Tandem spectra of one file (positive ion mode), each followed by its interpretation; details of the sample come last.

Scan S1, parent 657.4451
  [72.045,3%]
  [89.060,21%] (C4H9O2+ (*CCOCCO))
  [105.034,4%] (C7H5O+)
  [113.060,14%] (C6H9O2+)
  [133.086,6%]
  [199.169,100%] (C12H23O2+ (*CCOC(=O)CCCCCCCCC))
  [200.173,14%]
Annotation?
Likely CCCCCCCCCC(=O)OCCOCCOCCOCCOCCOCCOCCOCCOCCOCCOCCO (C32H64O13, [M+H]+). Estimated probability 0.71. Retention 15.0 min.
Possible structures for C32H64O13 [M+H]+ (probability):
CCCCCCCCCC(=O)OCCOCCOCCOCCOCCOCCOCCOCCOCCOCCOCCO (0.71)
none of these (0.29)

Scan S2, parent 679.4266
  [59.050,1%] (C3H7O+)
  [69.034,1%] (C4H5O+)
  [73.029,1%] (C3H5O2+)
  [74.097,1%]
  [87.045,1%] (C4H7O2+)
  [89.060,4%] (C4H9O2+)
  [105.034,3%] (C7H5O+)
  [113.060,9%] (C6H9O2+)
  [114.063,1%]
  [133.086,1%]
  [151.112,1%] (C10H15O+)
  [173.060,1%] (C11H9O2+)
  [507.278,2%] (C22H44NaO11+)
  [508.283,1%]
  [679.424,100%] (C32H64NaO13+ precursor)
Best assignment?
Tentatively CCCCCCCCCC(=O)OCCOCCOCCOCCOCCOCCOCCOCCOCCOCCOCCO (C32H64O13, [M+Na]+). This ion alone may not settle the call. Estimated probability 0.68. Retention 15.0 min.

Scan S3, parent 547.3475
  [59.050,5%] (C3H7O+)
  [69.034,5%] (C4H5O+)
  [71.086,3%] (C5H11+)
  [73.029,3%]
  [87.044,3%] (C4H7O2+)
  [89.060,14%] (C4H9O2+)
  [104.071,4%]
  [105.034,9%] (C7H5O+)
  [113.060,71%] (C6H9O2+)
  [125.000,3%]
  [133.086,4%]
  [169.101,5%] (C13H13+)
  [173.060,3%] (C11H9O2+)
  [197.096,4%] (C14H13O+)
  [547.345,100%] (C26H52NaO10+ precursor)
Best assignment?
Tentatively CCCCCCCCC(=O)OCCOCCOCCOCCOCCOCCOCCOCCOC (C26H52O10, [M+Na]+). Likely class: Fatty Acyls. This ion alone may not settle the call. Estimated probability 0.67. Retention 15.0 min.

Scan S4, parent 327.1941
  [55.055,3%]
  [57.071,66%] (C4H9+)
  [58.074,4%]
  [69.071,5%] (C5H9+)
  [71.086,72%] (C5H11+)
  [72.090,4%]
  [73.066,11%] (C4H9O+)
  [83.086,14%] (C6H11+)
  [85.102,74%] (C6H13+)
  [86.105,5%]
  [89.060,82%] (C4H9O2+)
  [90.064,5%]
  [97.102,6%] (C7H13+)
  [98.985,100%] (H4O4P+)
  [99.117,4%]
  [116.995,3%]
  [125.000,23%] (C2H6O4P+)
  [169.026,3%]
  [187.037,16%] (C4H12O6P+)
Identity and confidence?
[M+H]+ of C14H31O6P; probably 2-(2-decoxyethoxy)ethyl dihydrogen phosphate, CCCCCCCCCCOCCOCCOP(=O)(O)O or a near isomer. Estimated probability 0.72. Retention 15.0 min.
Possible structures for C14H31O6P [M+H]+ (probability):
2-(2-decoxyethoxy)ethyl dihydrogen phosphate, CCCCCCCCCCOCCOCCOP(=O)(O)O (0.72)
none of these (0.28)

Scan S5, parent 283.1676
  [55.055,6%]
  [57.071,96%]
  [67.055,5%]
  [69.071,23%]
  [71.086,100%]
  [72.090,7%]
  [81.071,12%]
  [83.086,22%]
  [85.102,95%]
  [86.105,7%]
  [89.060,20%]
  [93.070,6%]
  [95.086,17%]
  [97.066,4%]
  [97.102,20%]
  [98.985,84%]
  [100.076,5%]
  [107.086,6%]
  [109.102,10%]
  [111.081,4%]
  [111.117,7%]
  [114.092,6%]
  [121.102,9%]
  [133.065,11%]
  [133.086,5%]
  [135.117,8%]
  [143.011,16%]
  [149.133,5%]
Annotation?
Small ions: 149.133 C11H17+, 135.117 C10H15+, 121.102 C9H13+, 114.092 C6H12NO+, 111.117 C8H15+, 109.102 C8H13+, 107.086 C8H11+, 100.076 C5H10NO+, 97.102 C7H13+, 95.086 C7H11+, 93.070 C7H9+, 89.060 C4H9O2+, 85.102 C6H13+, 83.086 C6H11+, 81.071 C6H9+, 71.086 C5H11+, 69.071 C5H9+, 67.055 C5H7+, 57.071 C4H9+, 55.055 C4H7+. Often a marker: 89.060 (polyethylene glycol unit); isomers are possible. Formula candidates: C12H28O5P+ 0.40. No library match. Retention 15.0 min.

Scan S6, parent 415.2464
  [57.071,34%] (C4H9+)
  [71.086,38%] (C5H11+)
  [73.066,7%] (C4H9O+)
  [83.086,6%] (C6H11+)
  [85.102,42%] (C6H13+)
  [86.105,4%]
  [89.060,100%] (C4H9O2+)
  [90.064,4%]
  [98.985,11%] (H4O4P+)
  [107.071,4%]
  [119.086,67%] (C9H11+)
  [120.089,7%]
  [125.000,96%] (C2H6O4P+)
  [133.065,8%] (C9H9O+)
  [133.086,23%]
  [135.081,4%]
  [143.010,3%]
  [169.026,25%] (C4H10O5P+)
  [177.112,6%] (C8H17O4+)
  [187.037,4%] (C4H12O6P+)
  [231.062,5%] (C6H16O7P+)
  [313.235,9%]
Which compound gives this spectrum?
[M+H]+ of C18H39O8P; probably CCCCCCCCCCOCCOCCOCCOCCOP(=O)(O)O or a near isomer. Estimated probability 0.72. Retention 15.0 min.
Possible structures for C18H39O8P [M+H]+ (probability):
CCCCCCCCCCOCCOCCOCCOCCOP(=O)(O)O (0.72)
none of these (0.28)

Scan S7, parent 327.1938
  [55.055,3%]
  [57.071,65%] (C4H9+)
  [58.074,4%]
  [69.071,5%] (C5H9+)
  [71.086,73%] (C5H11+)
  [72.090,5%]
  [73.066,10%] (C4H9O+)
  [83.086,12%] (C6H11+)
  [85.102,76%] (C6H13+)
  [86.105,6%]
  [89.060,84%] (C4H9O2+)
  [90.064,4%]
  [97.102,7%] (C7H13+)
  [98.985,100%] (H4O4P+)
  [99.117,4%]
  [116.995,3%]
  [125.000,25%] (C2H6O4P+)
  [169.026,3%]
  [187.037,17%] (C4H12O6P+)
Annotation?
[M+H]+ of C14H31O6P; probably 2-(2-decoxyethoxy)ethyl dihydrogen phosphate, CCCCCCCCCCOCCOCCOP(=O)(O)O or a near isomer. Estimated probability 0.72. Retention 15.1 min.
Possible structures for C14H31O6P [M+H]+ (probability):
2-(2-decoxyethoxy)ethyl dihydrogen phosphate, CCCCCCCCCCOCCOCCOP(=O)(O)O (0.72)
none of these (0.28)

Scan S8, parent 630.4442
  [89.060,19%] (C4H9O2+ (*CCOCCO))
  [113.060,4%] (C6H9O2+)
  [133.086,6%]
  [199.169,100%] (C12H23O2+ (*CCOC(=O)CCCCCCCCC))
  [200.173,15%]
Which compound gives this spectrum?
Likely CCCCCCCCCC(=O)OCCOCCOCCOCCOCCOCCOCCOCCOCCOCCO (C30H60O12, [M+NH4]+). Estimated probability 0.73. Retention 15.1 min.
Possible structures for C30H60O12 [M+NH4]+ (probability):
CCCCCCCCCC(=O)OCCOCCOCCOCCOCCOCCOCCOCCOCCOCCO (0.73)
none of these (0.27)

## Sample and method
Organism or sample type: Theonella swinhoei
MS platform: Q Exactive
Study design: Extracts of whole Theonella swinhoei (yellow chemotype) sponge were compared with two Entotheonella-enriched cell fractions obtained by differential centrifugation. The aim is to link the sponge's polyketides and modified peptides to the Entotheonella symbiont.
Strain: yellow chemotype
Data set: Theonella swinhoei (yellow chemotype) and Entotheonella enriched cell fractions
